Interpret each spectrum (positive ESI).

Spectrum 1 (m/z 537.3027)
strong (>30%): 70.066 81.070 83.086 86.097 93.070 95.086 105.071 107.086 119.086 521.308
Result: Small ions: 119.086 C9H11+, 107.086 C8H11+, 105.071 C8H9+, 95.086 C7H11+, 93.070 C7H9+, 86.097 C5H12N+, 83.086 C6H11+, 81.070 C6H9+, 70.066 C4H8N+. Commonly read as 86.097 (leucine or isoleucine immonium), 70.066 (proline immonium), though other structures fit. Formula candidates: C24H45N2O11+, score 0.18. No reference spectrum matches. tR 10.6 min.

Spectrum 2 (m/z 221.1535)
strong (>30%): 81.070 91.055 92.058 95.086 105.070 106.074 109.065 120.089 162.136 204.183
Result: Small ions: 109.065 C7H9O+, 105.070 C8H9+, 95.086 C7H11+, 91.055 C7H7+, 81.070 C6H9+. Commonly read as 91.055 (benzyl or tropylium), though other structures fit. No confident formula. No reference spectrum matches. tR 10.6 min.

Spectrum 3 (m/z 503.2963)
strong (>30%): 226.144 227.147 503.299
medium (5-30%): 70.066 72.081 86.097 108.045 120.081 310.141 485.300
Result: Small ions: 120.081 C8H10N+, 108.045 C6H6NO+, 86.097 C5H12N+, 72.081 C4H10N+. Commonly read as 120.081 (phenylalanine immonium), 86.097 (leucine or isoleucine immonium), though other structures fit. No confident formula. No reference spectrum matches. tR 10.6 min.

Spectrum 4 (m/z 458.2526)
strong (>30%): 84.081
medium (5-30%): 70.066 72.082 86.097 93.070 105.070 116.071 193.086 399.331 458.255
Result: Small ions: 116.071 C5H10NO2+, 105.070 C8H9+, 93.070 C7H9+, 86.097 C5H12N+, 84.081 C5H10N+, 72.082 C4H10N+. Commonly read as 84.081 (lysine or pipecolate immonium), though other structures fit. Formula candidates: C26H36NO6+, score 0.13. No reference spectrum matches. tR 10.6 min.

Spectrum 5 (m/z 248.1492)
strong (>30%): 81.070 [C6H9+] 91.055 [C7H7+] 93.070 [C7H9+] 95.086 [C7H11+] 105.070 [C8H9+] 119.086 [C9H11+] 121.101 [C9H13+] 133.101 [C10H13+] 189.164 231.174
Result: Best ion formula, uncertain: C11H22NO5+. The call may need more than this one scan. Estimated probability 0.58. tR 10.6 min.

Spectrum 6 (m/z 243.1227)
strong (>30%): 133.101 [C10H13+] 161.096 [C11H13O+ (CH6O4 lost)] 201.102 243.123 [precursor]
medium (5-30%): 81.071 [C6H9+] 91.055 [C7H7+] 95.050 [C6H7O+] 107.050 [C7H7O+] 119.086 [C9H11+] 179.107 [C11H15O2+ (CH2O2 + H2O lost)]
Result: Composition C12H19O5+; not identified further. Estimated probability 1.00. tR 10.6 min.

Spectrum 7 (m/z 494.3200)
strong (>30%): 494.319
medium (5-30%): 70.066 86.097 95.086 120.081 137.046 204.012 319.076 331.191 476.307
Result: Small ions: 137.046 C5H5N4O+, 120.081 C8H10N+. Commonly read as 120.081 (phenylalanine immonium), though other structures fit. No confident formula. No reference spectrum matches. tR 10.7 min.

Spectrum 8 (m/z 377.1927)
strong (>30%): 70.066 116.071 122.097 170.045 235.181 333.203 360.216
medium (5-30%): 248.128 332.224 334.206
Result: Losses from the precursor: CO2 to 333.203. Small ions: 122.097 C8H12N+, 116.071 C5H10NO2+, 70.066 C4H8N+. Commonly read as 70.066 (proline immonium), though other structures fit. No confident formula. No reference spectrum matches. tR 10.7 min.

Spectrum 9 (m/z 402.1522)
strong (>30%): 222.074 [C9H13NNaO4+] 402.152 [precursor]
medium (5-30%): 86.097 [C5H12N+]
weak (<5%): 84.045 [C4H6NO+] 130.050 [C5H8NO3+] 178.084 [C8H13NNaO2+] 219.063 [C10H12NaO4+] 221.154 [C14H21O2+] 224.090 [C9H15NNaO4+] 314.172
Result: Best ion formula, uncertain: C19H25NNaO7+. Another ion of the same compound would help confirm this. Estimated probability 0.74. tR 10.7 min.

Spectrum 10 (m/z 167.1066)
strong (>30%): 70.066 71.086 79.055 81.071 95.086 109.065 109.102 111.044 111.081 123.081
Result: Losses from the precursor: C4H8 to 111.044. Small ions: 123.081 C8H11O+, 111.081 C7H11O+, 111.044 C6H7O2+, 109.102 C8H13+, 109.065 C7H9O+, 95.086 C7H11+, 81.071 C6H9+, 79.055 C6H7+, 71.086 C5H11+. No confident formula. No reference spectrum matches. tR 10.7 min.

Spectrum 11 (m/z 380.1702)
strong (>30%): 93.070 [C7H9+] 94.074 135.081 [C9H11O+] 136.084 218.118 [C13H16NO2+] 219.121 363.163
medium (5-30%): 79.055 [C6H7+] 91.055 [C7H7+] 237.131
Result: Best ion formula, uncertain: C19H26NO7+. Estimated probability 0.77. tR 10.8 min.

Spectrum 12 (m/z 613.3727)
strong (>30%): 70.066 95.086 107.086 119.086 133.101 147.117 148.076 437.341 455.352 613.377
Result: Losses from the precursor: C6H8O6 to 437.341. Small ions: 147.117 C11H15+, 133.101 C10H13+, 119.086 C9H11+, 107.086 C8H11+, 95.086 C7H11+, 70.066 C4H8N+. Commonly read as 70.066 (proline immonium), though other structures fit. Formula candidates: C30H54N4O7P+, score 0.29. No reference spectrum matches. tR 10.8 min.

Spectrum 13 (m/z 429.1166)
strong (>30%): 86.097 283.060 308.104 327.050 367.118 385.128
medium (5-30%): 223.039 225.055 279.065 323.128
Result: Losses from the precursor: CO2 to 385.128, C6H10O4 to 283.060. Small ions: 86.097 C5H12N+. Commonly read as 86.097 (leucine or isoleucine immonium), though other structures fit. Formula candidates: C16H22N4O8P+, score 0.08. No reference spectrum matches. tR 10.8 min.

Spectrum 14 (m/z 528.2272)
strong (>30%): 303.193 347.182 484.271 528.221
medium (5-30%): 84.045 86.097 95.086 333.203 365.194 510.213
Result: Small ions: 95.086 C7H11+, 86.097 C5H12N+, 84.045 C4H6NO+. Commonly read as 86.097 (leucine or isoleucine immonium), though other structures fit. No confident formula. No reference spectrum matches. tR 10.8 min.

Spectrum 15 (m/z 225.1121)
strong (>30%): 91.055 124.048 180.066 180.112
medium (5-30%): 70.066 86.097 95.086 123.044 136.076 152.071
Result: Small ions: 152.071 C8H10NO2+, 123.044 C7H7O2+, 95.086 C7H11+, 91.055 C7H7+, 86.097 C5H12N+, 70.066 C4H8N+. Commonly read as 91.055 (benzyl or tropylium), 86.097 (leucine or isoleucine immonium), 70.066 (proline immonium), though other structures fit. No confident formula. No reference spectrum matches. tR 11.0 min.

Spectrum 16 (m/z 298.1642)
strong (>30%): 200.092 [C9H14NO4+ (C6H10O lost)] 298.165 [precursor]
medium (5-30%): 71.086 [C5H11+] 81.070 [C6H9+] 95.086 [C7H11+] 99.081 [C6H11O+] 128.071 [C6H10NO2+] 140.071 [C7H10NO2+] 182.081 [C9H12NO3+] 252.160 [C14H22NO3+ (CH2O2 lost)]
Result: Best ion formula, uncertain: C15H24NO5+. Estimated probability 0.52. tR 11.0 min.

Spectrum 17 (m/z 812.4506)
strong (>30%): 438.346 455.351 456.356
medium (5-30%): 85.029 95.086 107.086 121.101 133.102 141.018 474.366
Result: Composition C42H67O15+; not identified further. What was isolated is the M+1 isotope of that ion. Estimated probability 0.93. tR 11.1 min.

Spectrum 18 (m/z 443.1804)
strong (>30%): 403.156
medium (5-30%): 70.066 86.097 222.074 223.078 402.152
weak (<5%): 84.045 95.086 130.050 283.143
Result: Small ions: 86.097 C5H12N+, 70.066 C4H8N+. No confident formula. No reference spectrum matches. tR 11.1 min.

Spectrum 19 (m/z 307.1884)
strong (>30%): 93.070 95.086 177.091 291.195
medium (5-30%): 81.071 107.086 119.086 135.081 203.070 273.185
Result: Small ions: 107.086 C8H11+, 95.086 C7H11+, 93.070 C7H9+, 81.071 C6H9+. No confident formula. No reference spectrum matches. tR 11.1 min.

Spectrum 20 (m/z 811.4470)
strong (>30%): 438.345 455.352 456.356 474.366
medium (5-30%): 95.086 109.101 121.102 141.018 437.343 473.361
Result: Composition C42H67O15+; not identified further. tR 11.1 min.

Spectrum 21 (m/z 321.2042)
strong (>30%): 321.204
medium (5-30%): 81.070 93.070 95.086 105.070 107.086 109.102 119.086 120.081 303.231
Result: Small ions: 120.081 C8H10N+, 119.086 C9H11+, 109.102 C8H13+, 107.086 C8H11+, 105.070 C8H9+, 95.086 C7H11+, 93.070 C7H9+, 81.070 C6H9+. Commonly read as 120.081 (phenylalanine immonium), though other structures fit. No confident formula. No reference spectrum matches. tR 11.1 min.

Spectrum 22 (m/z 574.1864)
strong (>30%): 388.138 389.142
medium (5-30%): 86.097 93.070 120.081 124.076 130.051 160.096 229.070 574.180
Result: Small ions: 130.051 C5H8NO3+, 124.076 C7H10NO+, 120.081 C8H10N+, 93.070 C7H9+, 86.097 C5H12N+. No confident formula. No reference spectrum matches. tR 11.2 min.

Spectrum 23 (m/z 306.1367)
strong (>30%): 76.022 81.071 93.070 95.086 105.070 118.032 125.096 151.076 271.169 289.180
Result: Small ions: 125.096 C8H13O+, 105.070 C8H9+, 95.086 C7H11+, 93.070 C7H9+, 81.071 C6H9+. No confident formula. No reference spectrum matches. tR 11.2 min.

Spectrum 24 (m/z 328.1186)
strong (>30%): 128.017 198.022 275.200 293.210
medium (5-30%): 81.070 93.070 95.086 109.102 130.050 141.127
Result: Small ions: 130.050 C5H8NO3+, 109.102 C8H13+, 95.086 C7H11+, 93.070 C7H9+, 81.070 C6H9+. No confident formula. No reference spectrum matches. tR 11.2 min.

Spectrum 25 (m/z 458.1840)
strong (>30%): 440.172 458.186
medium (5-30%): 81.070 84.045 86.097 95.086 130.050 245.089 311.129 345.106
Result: Small ions: 130.050 C5H8NO3+, 95.086 C7H11+, 86.097 C5H12N+, 84.045 C4H6NO+, 81.070 C6H9+. Commonly read as 86.097 (leucine or isoleucine immonium), 84.045 (glutamate or glutamine fragment), though other structures fit. No confident formula. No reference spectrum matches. tR 11.3 min.

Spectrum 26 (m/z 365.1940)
strong (>30%): 211.094 [C9H16NaO4+] 365.193 [precursor]
medium (5-30%): 170.045 193.120 [C10H18NaO2+] 237.110 [C11H18NaO4+] 249.132 303.193 [C17H28NaO3+ (CH2O3 lost)]
weak (<5%): 81.071 171.048
Result: Ion C18H30NaO6+, likely [M+Na]+ of C18H30O6; structure open. Estimated probability 0.83. tR 11.3 min.

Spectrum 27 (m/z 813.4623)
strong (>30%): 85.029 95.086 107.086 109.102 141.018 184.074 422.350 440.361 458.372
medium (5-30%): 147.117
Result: Small ions: 147.117 C11H15+, 109.102 C8H13+, 107.086 C8H11+, 95.086 C7H11+, 85.029 C4H5O2+. No confident formula. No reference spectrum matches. tR 11.3 min.

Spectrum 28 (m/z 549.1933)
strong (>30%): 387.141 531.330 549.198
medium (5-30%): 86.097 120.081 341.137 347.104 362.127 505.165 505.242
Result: Losses from the precursor: C6H10O5 to 387.141. Small ions: 120.081 C8H10N+, 86.097 C5H12N+. Commonly read as 120.081 (phenylalanine immonium), 86.097 (leucine or isoleucine immonium), though other structures fit. No confident formula. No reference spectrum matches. tR 11.3 min.

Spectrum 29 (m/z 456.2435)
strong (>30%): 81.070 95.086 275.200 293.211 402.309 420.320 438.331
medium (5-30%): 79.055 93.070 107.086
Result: Small ions: 107.086 C8H11+, 95.086 C7H11+, 93.070 C7H9+, 81.070 C6H9+, 79.055 C6H7+. No confident formula. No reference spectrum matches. tR 11.4 min.

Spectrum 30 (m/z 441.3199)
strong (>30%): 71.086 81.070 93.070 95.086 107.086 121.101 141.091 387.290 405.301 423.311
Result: Losses from the precursor: H2O to 423.311, 2 H2O to 405.301, 3 H2O to 387.290. Small ions: 141.091 C8H13O2+, 121.101 C9H13+, 107.086 C8H11+, 95.086 C7H11+, 93.070 C7H9+, 81.070 C6H9+. No confident formula. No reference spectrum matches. tR 11.4 min.

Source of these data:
Source: Streptomyces pratensis
Acquired on: Q Exactive
Run details: extract: PBS; genotype: wild type; medium: SY
Project: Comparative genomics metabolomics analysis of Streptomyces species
